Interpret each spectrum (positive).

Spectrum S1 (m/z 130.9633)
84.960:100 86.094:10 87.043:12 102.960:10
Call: Likely inorganic or metal-containing ion. Estimated probability 0.80. Eluted at 1.7 min.

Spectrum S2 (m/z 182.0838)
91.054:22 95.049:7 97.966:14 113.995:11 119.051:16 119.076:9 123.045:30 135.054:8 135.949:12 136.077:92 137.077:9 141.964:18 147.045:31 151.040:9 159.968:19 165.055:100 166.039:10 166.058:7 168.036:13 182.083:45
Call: By mass alone: 123.045 C7H7O2+. No formula scored well. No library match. Eluted at 0.6 min.

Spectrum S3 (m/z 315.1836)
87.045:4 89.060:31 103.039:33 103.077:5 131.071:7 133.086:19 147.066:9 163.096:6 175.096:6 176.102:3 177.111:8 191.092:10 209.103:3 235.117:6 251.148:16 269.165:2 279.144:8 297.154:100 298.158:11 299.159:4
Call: Reads as magnesium adduct ion (MgC15H31O3S+). Estimated probability 0.50. Eluted at 2.6 min.

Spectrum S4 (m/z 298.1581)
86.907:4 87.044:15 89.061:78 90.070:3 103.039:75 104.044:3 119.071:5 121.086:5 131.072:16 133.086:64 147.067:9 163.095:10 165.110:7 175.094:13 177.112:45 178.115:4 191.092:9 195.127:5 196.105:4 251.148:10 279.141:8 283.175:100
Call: By mass alone: 87.044 C4H7O2+. No formula scored well. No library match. Eluted at 2.6 min.

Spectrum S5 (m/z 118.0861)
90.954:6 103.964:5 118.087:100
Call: Ion formula probably C5H12NO2+. This scan alone may not settle the call. Eluted at 1.8 min.

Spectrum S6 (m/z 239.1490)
89.060:86[C4H9O2+] 90.063:4 107.068:3 133.086:100 134.087:5 151.098:10 177.113:14 195.121:10[C8H19O5+ (C2H4O lost)] 239.149:89[C10H23O6+ precursor]
Call: Likely pentaethylene glycol, OCCOCCOCCOCCOCCO or a close isomer (C10H22O6, [M+H]+). Likely class: Organooxygen compounds. Estimated probability 0.81. Eluted at 2.5 min.
Ranked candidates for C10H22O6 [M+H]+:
pentaethylene glycol, OCCOCCOCCOCCOCCO, p=0.44
none of these, p=0.56

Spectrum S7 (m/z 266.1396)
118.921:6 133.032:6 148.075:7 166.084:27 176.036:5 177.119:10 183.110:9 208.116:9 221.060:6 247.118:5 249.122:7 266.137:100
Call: Ion formula probably C14H20NO4+. This scan alone may not settle the call. Eluted at 2.4 min.

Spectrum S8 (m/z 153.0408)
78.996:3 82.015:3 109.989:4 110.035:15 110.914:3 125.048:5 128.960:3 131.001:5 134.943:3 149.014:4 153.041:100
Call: Likely formula C5H4N4O2 ([M+H]+, ion C5H5N4O2+). Eluted at 0.5 min.

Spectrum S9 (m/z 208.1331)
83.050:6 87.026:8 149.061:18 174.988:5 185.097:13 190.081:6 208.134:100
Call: Ion formula probably C12H18NO2+. Eluted at 2.4 min.

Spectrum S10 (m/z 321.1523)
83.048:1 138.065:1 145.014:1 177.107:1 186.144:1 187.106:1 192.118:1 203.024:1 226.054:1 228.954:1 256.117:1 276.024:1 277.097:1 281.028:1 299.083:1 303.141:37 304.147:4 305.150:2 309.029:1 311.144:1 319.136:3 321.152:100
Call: Losses from the precursor: H2O to 303.141. Ranked ion formulas (unconfirmed): C18H25O3S+ 0.38. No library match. Eluted at 2.5 min.

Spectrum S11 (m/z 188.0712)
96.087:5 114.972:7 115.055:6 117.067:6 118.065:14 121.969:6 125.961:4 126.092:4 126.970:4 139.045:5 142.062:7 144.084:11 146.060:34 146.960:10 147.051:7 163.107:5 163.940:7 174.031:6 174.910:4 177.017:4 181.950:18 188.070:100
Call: Composition C11H10NO2+; not identified further. Eluted at 2.4 min.

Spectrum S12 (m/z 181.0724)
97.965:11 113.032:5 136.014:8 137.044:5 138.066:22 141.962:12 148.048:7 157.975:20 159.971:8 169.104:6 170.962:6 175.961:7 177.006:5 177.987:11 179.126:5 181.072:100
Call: Ion formula probably C7H9N4O2+. This scan alone may not settle the call. Eluted at 2.3 min.

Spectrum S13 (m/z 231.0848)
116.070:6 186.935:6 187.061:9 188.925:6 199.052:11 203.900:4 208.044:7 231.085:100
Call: Ion formula probably C8H16NaO6+. Another ion of the same compound would help confirm this. Eluted at 2.2 min.

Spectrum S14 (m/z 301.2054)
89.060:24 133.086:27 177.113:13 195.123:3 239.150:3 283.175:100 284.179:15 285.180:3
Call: By mass alone: 89.060 C4H9O2+. No formula scored well. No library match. Eluted at 2.6 min.

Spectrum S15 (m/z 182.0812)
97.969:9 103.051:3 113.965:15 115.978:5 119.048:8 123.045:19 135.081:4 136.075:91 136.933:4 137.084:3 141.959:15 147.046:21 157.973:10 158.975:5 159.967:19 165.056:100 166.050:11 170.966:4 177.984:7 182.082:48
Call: Composition C9H12NO3+; not identified further. This scan alone may not settle the call. Eluted at 0.6 min.

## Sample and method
Organism: Homo sapiens
Acquired on: maXis
Study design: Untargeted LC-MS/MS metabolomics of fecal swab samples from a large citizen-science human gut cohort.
Material: feces
Clinical group: unhealthy (not otherwise specified)
Extract: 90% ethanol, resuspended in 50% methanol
Data set: AmericanGut3K dataset
Accession: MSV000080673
